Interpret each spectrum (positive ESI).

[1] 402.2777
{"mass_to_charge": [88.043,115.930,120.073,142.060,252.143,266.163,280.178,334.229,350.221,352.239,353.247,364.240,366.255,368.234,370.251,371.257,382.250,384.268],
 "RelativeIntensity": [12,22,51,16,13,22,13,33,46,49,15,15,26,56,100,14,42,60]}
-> Mass differences fit H2O to 384.268, CH4O to 370.251, 2 H2O to 366.255. Tentative formulas, best first: C23H36N3O3+ (79% of fragment height). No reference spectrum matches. Observed at 1.6 min.

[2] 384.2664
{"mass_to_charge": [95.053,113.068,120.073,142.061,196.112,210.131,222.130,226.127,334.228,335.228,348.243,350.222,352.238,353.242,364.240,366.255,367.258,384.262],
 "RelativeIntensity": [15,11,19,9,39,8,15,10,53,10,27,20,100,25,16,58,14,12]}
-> Mass differences fit H2O to 366.255, CH4O to 352.238, 2 H2O to 348.243. Tentative formulas, best first: C23H34N3O2+ (71% of fragment height). The first would be C23H33N3O2 as [M+H]+. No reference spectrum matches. Observed at 1.4 min.

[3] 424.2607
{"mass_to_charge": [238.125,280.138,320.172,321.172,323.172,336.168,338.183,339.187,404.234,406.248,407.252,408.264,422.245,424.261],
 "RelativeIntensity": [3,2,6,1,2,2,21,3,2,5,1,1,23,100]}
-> Mass differences fit H2O to 406.248. Tentative formulas, best first: C25H34N3O3+ (95% of fragment height). The first would be C25H33N3O3 as [M+H]+. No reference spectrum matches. Observed at 1.2 min.

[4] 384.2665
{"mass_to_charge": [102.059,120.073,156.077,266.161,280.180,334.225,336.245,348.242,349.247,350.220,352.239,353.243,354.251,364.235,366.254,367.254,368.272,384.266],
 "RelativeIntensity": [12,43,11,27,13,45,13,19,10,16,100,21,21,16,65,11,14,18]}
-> Mass differences fit H2O to 366.254, CH4O to 352.239, 2 H2O to 348.242. Tentative formulas, best first: C23H34N3O2+ (73% of fragment height). The first would be C23H33N3O2 as [M+H]+. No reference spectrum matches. Observed at 1.2 min.

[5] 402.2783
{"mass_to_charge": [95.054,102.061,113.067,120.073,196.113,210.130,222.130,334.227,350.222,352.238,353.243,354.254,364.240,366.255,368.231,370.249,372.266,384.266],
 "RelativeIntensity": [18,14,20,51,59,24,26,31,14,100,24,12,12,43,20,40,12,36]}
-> Mass differences fit H2O to 384.266, CH2O to 372.266, CH4O to 370.249, 2 H2O to 366.255. Tentative formulas, best first: C20H40N3O3S+ (75% of fragment height). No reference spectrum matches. Observed at 1.4 min.

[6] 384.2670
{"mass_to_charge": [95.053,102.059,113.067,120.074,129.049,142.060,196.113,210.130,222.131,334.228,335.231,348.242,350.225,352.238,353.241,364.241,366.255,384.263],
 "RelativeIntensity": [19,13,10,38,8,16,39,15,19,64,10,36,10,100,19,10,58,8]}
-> Mass differences fit H2O to 366.255, CH4O to 352.238, 2 H2O to 348.242. No formula scored well. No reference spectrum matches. Observed at 1.4 min.

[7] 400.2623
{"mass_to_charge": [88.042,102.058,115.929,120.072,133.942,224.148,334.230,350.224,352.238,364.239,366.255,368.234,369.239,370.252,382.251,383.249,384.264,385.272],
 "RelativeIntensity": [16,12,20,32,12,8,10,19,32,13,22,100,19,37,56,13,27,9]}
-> Mass differences fit H2O to 382.251, CH2O to 370.252, CH4O to 368.234, 2 H2O to 364.239. Tentative formulas, best first: C21H39NO4P+ (71% of fragment height). The first would be C21H38NO4P as [M+H]+. Under C21H39NO4P+: assigned ions: 382.251 C21H37NO3P+, 368.234 C20H35NO3P+. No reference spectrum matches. Observed at 1.7 min.

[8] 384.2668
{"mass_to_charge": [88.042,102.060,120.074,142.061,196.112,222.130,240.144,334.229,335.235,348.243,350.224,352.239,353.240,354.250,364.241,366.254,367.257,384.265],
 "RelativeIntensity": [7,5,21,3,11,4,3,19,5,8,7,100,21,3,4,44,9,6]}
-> Mass differences fit H2O to 366.254, CH4O to 352.239. No formula scored well. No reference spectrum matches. Observed at 1.3 min.

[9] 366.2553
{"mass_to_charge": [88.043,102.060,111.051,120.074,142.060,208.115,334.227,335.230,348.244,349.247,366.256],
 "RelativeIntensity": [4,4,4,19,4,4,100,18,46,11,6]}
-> Mass differences fit H2O to 348.244, CH4O to 334.227. No formula scored well. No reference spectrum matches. Observed at 1.3 min.

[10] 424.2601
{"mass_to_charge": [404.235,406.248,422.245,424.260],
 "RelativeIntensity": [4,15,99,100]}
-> Mass differences fit H2O to 406.248. Tentative formulas, best first: C25H34N3O3+ (90% of fragment height). The first would be C25H33N3O3 as [M+H]+. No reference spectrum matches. Observed at 1.7 min.

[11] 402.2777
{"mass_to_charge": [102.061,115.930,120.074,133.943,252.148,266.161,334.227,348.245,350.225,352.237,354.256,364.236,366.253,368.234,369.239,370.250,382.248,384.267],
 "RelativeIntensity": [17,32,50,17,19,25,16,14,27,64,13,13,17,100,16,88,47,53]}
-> Mass differences fit H2O to 384.267, CH4O to 370.250, 2 H2O to 366.253, 3 H2O to 348.245. Tentative formulas, best first: C23H36N3O3+ (77% of fragment height). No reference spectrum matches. Observed at 1.6 min.

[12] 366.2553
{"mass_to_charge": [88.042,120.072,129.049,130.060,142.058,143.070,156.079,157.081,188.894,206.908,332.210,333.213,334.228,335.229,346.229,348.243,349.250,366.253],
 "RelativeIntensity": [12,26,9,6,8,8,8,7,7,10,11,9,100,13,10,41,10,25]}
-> Mass differences fit H2O to 348.243, CH4O to 334.228. No formula scored well. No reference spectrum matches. Observed at 1.4 min.

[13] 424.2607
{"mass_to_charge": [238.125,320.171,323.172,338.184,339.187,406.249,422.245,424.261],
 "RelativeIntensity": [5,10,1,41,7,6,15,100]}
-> Mass differences fit H2O to 406.249. Tentative formulas, best first: C25H34N3O3+ (89% of fragment height). The first would be C25H33N3O3 as [M+H]+. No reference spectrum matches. Observed at 1.3 min.

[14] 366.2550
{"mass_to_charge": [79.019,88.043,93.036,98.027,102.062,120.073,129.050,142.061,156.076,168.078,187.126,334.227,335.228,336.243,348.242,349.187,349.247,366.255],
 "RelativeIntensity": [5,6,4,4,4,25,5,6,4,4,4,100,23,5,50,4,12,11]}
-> Mass differences fit H2O to 348.242, CH4O to 334.227. No formula scored well. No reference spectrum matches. Observed at 1.3 min.

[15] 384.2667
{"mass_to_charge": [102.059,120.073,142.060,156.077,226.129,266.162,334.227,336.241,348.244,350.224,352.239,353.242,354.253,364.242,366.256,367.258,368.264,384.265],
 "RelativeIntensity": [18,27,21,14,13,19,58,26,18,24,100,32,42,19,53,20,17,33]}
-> Mass differences fit H2O to 366.256, CH2O to 354.253, CH4O to 352.239, 2 H2O to 348.244. Tentative formulas, best first: C23H34N3O2+ (66% of fragment height). The first would be C23H33N3O2 as [M+H]+. Under C23H34N3O2+: peaks explained: 352.239 C22H30N3O+, 334.227 C22H28N3+. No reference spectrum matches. Observed at 1.2 min.

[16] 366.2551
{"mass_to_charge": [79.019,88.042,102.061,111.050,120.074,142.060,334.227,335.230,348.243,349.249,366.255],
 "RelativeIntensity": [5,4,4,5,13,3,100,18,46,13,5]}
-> Mass differences fit H2O to 348.243, CH4O to 334.227. No formula scored well. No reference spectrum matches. Observed at 1.2 min.

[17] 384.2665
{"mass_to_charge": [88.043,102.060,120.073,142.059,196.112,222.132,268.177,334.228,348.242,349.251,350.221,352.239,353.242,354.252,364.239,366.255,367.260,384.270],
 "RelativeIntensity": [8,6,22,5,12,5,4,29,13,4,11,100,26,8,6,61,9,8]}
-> Mass differences fit H2O to 366.255, CH4O to 352.239, 2 H2O to 348.242. Tentative formulas, best first: C23H34N3O2+ (77% of fragment height). The first would be C23H33N3O2 as [M+H]+. Under C23H34N3O2+: peaks explained: 366.255 C23H32N3O+, 352.239 C22H30N3O+, 348.242 C23H30N3+, 334.228 C22H28N3+. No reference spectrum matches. Observed at 1.4 min.

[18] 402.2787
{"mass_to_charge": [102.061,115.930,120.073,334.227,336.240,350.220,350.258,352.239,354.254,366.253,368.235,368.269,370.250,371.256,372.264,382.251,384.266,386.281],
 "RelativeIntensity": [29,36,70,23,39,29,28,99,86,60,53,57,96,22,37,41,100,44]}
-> Mass differences fit H2O to 384.266, CH2O to 372.264, CH4O to 370.250, 2 H2O to 366.253. Tentative formulas, best first: C23H36N3O3+ (82% of fragment height); C20H40N3O3S+ (80% of fragment height). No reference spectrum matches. Observed at 1.2 min.

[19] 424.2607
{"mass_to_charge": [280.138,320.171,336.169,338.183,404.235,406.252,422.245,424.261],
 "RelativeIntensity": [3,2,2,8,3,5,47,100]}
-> Tentative formulas, best first: C25H34N3O3+ (79% of fragment height). The first would be C25H33N3O3 as [M+H]+. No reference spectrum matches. Observed at 1.2 min.

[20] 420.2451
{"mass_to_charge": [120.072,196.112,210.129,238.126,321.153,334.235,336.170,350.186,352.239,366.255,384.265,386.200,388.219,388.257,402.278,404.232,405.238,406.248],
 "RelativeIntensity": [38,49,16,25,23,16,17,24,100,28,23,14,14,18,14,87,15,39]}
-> Mass differences fit CH4O to 388.219, HCl to 384.265. No formula scored well. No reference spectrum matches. Observed at 1.4 min.

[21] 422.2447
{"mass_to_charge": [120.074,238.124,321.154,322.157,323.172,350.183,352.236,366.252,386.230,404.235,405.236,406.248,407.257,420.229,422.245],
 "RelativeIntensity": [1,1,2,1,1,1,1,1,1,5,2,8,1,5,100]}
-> Mass differences fit H2O to 404.235. Tentative formulas, best first: C25H32N3O3+ (78% of fragment height). The first would be C25H31N3O3 as [M+H]+. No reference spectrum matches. Observed at 1.5 min.

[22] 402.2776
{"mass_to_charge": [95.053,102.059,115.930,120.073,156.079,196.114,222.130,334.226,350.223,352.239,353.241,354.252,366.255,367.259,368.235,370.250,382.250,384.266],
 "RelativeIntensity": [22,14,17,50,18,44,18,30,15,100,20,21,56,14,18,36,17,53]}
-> Mass differences fit H2O to 384.266, CH4O to 370.250, 2 H2O to 366.255. No formula scored well. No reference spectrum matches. Observed at 1.4 min.

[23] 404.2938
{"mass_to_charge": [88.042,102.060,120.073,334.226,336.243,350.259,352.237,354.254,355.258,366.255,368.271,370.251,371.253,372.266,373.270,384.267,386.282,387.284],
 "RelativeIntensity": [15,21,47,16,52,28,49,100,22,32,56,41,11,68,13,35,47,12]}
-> Mass differences fit H2O to 386.282, CH4O to 372.266, 2 H2O to 368.271, 3 H2O to 350.259. Tentative formulas, best first: C23H38N3O3+ (86% of fragment height). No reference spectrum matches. Observed at 1.2 min.

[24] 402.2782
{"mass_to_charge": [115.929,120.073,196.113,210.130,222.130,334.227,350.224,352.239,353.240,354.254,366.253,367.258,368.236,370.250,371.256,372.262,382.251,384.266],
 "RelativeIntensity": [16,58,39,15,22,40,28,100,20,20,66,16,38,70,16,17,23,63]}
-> Mass differences fit H2O to 384.266, CH4O to 370.250, 2 H2O to 366.253. Tentative formulas, best first: C20H40N3O3S+ (89% of fragment height). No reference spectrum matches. Observed at 1.5 min.

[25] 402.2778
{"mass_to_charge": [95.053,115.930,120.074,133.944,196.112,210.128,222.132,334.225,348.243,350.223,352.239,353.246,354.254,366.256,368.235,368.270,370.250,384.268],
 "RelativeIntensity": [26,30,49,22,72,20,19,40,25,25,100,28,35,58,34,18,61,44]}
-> Mass differences fit H2O to 384.268, CH4O to 370.250, 2 H2O to 366.256, 3 H2O to 348.243. Tentative formulas, best first: C23H36N3O3+ (74% of fragment height). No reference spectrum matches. Observed at 1.5 min.

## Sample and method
Source: Cyanobacteria
Mass spectrometer: maXis
Study design: Cyanobacteria crude extracts and solid-phase extraction (SPE) fractions were analysed by LC-MS/MS for molecular networking. The runs include extracts, fractions, pooled QC and methanol blanks, with no designed comparison between conditions.
Run details: method: C18 reversed phase, ESI, maXis Q-TOF
Study: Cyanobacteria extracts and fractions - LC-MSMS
Tags: Cyanobacteria
